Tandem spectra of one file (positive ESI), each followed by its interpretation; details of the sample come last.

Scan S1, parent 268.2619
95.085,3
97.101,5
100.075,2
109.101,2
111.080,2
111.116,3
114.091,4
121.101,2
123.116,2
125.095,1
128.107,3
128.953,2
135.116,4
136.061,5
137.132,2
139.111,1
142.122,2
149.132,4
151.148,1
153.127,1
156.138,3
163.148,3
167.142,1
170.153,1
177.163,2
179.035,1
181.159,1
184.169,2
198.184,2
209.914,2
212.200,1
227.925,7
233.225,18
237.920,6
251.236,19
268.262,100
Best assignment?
Tentatively the lipid FA 17:1 amide (C17H33NO, [M+H]+). RT = 33.6 min.
Annotated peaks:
268.262: precursor
251.236: C17H31O+ (loss of NH3)
233.225: C17H29+ (loss of H2O + NH3)
212.200: C13H26NO+ (loss of C4H8)
198.184: C12H24NO+ (loss of C5H10)
184.169: C11H22NO+ (loss of C6H12)
181.159: C12H21O+ (loss of C5H13N)
170.153: C10H20NO+ (loss of C7H14)
167.142: C11H19O+
156.138: C9H18NO+
153.127: C10H17O+
151.148: C11H19+
142.122: C8H16NO+
139.111: C9H15O+
137.132: C10H17+
135.116: C10H15+
128.107: C7H14NO+
125.095: C8H13O+
123.116: C9H15+
121.101: C9H13+
114.091: C6H12NO+
111.116: C8H15+
111.080: C7H11O+
109.101: C8H13+
100.075: C5H10NO+
97.101: C7H13+
95.085: C7H11+

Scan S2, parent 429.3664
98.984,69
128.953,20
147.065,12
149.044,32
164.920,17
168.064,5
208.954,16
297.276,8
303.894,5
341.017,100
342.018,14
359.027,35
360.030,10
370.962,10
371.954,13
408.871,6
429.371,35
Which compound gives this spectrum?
Reads as siloxane background ion. RT = 33.7 min

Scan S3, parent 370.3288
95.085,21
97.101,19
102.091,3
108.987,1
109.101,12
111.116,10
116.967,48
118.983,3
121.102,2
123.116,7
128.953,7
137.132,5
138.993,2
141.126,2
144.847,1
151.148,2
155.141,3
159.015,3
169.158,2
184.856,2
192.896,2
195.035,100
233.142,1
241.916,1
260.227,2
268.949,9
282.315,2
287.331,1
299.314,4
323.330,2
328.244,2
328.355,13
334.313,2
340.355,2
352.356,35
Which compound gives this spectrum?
Ion formula probably C22H44NO3+. This scan alone may not settle the call. Much of the strong signal is not assigned to this ion. RT = 33.9 min

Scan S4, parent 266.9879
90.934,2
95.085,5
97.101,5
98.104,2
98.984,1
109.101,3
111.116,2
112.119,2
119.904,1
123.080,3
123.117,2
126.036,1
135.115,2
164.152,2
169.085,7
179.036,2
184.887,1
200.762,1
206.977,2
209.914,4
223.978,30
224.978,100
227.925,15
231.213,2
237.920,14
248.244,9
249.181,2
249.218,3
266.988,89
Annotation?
Reads as inorganic or metal-containing ion. RT = 34.0 min

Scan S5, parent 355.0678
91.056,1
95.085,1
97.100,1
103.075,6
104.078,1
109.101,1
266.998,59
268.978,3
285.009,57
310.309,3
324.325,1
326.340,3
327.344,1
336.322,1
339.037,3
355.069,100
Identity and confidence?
Reads as siloxane background ion. RT = 34.4 min

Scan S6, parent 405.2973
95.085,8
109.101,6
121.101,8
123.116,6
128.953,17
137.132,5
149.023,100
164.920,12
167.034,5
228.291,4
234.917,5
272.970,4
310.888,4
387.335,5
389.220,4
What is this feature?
Ion formula probably C25H41O4+. Likely class: Benzene and substituted derivatives. RT = 34.4 min.
Annotated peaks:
167.034: C8H7O4+
149.023: C8H5O3+
137.132: C10H17+
123.116: C9H15+
121.101: C9H13+
109.101: C8H13+
95.085: C7H11+

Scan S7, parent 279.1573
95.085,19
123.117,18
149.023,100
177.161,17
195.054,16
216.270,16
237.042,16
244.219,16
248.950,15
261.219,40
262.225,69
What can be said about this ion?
Composition C16H23O4+; not identified further. This scan alone may not settle the call. RT = 34.6 min

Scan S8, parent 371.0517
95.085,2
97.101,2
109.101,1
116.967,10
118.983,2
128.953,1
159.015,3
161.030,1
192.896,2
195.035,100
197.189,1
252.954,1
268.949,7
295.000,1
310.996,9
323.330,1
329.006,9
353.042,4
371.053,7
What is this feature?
Reads as metal adduct ion. RT = 34.8 min

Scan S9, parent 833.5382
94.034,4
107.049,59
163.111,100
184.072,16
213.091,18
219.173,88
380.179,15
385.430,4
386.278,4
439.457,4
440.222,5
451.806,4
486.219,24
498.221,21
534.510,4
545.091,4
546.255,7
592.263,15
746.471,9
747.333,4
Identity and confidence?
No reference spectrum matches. No formula scored well. Low-mass fragments fit 163.111 C11H15O+, 107.049 C7H7O+. RT = 34.8 min

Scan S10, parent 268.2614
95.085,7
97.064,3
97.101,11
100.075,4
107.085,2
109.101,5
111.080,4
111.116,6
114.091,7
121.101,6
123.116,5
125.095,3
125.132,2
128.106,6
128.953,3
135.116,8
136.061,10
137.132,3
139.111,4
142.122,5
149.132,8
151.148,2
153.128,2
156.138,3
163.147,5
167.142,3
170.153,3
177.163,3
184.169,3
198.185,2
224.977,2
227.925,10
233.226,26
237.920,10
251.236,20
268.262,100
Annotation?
Likely the lipid FA 17:1 amide (C17H33NO, [M+H]+). RT = 35.0 min.
Annotated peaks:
268.262: precursor
251.236: C17H31O+ (loss of NH3)
233.226: C17H29+ (loss of H2O + NH3)
198.185: C12H24NO+ (loss of C5H10)
184.169: C11H22NO+ (loss of C6H12)
170.153: C10H20NO+ (loss of C7H14)
167.142: C11H19O+
156.138: C9H18NO+
153.128: C10H17O+
151.148: C11H19+
142.122: C8H16NO+
139.111: C9H15O+
137.132: C10H17+
135.116: C10H15+
128.106: C7H14NO+
125.132: C9H17+
125.095: C8H13O+
123.116: C9H15+
121.101: C9H13+
114.091: C6H12NO+
111.116: C8H15+
111.080: C7H11O+
109.101: C8H13+
107.085: C8H11+
100.075: C5H10NO+
97.101: C7H13+
97.064: C6H9O+
95.085: C7H11+

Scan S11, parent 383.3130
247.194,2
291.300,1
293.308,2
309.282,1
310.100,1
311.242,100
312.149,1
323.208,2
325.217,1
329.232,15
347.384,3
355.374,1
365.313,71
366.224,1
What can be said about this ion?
Composition C23H43O4+; not identified further. This scan alone may not settle the call. Much of the strong signal is not assigned to this ion. RT = 35.2 min

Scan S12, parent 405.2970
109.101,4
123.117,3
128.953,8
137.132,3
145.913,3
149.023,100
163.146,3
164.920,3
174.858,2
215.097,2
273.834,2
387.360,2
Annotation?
Ion formula probably C25H41O4+. RT = 35.4 min.
Annotated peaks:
149.023: C8H5O3+

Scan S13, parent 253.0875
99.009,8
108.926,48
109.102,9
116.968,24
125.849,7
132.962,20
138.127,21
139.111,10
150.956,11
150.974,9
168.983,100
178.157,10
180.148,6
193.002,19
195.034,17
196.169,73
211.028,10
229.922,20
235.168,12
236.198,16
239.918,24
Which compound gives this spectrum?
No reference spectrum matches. No formula scored well. Low-mass fragments fit 139.111 C9H15O+. RT = 35.7 min

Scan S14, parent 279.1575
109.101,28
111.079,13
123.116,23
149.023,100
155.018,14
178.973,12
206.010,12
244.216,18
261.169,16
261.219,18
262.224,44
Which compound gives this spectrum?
C16H23O4+; most likely C16H22O4 as [M+H]+. No structure assigned. Likely class: Benzene and substituted derivatives. RT = 35.9 min.
Annotated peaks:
149.023: C8H5O3+
123.116: C9H15+
109.101: C8H13+
Structure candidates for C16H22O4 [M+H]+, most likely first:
Dibutyl phthalate, CCCCOC(=O)c1ccccc1C(=O)OCCCC (30%)
something else (70%)

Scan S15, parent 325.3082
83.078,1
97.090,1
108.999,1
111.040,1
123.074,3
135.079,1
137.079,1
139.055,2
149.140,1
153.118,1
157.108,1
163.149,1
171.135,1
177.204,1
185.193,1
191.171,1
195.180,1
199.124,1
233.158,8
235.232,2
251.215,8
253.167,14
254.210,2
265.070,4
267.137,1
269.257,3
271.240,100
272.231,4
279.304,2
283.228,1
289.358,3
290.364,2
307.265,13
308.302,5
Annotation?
Composition C21H41O2+; not identified further. This scan alone may not settle the call. Much of the strong signal is not assigned to this ion. RT = 36.1 min

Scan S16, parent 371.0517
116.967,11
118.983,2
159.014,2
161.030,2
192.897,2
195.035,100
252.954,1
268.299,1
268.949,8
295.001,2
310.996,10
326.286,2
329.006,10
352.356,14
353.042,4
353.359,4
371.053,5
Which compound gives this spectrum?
Reads as metal adduct ion. RT = 36.2 min

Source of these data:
Organism: Homo sapiens
Instrument: LTQ Orbitrap Velos
This injection: method: lipidomics, positive mode; material: Calu-3 2B4 cells; time: 3 hours; treatment: icMERS-CoV infection
Study: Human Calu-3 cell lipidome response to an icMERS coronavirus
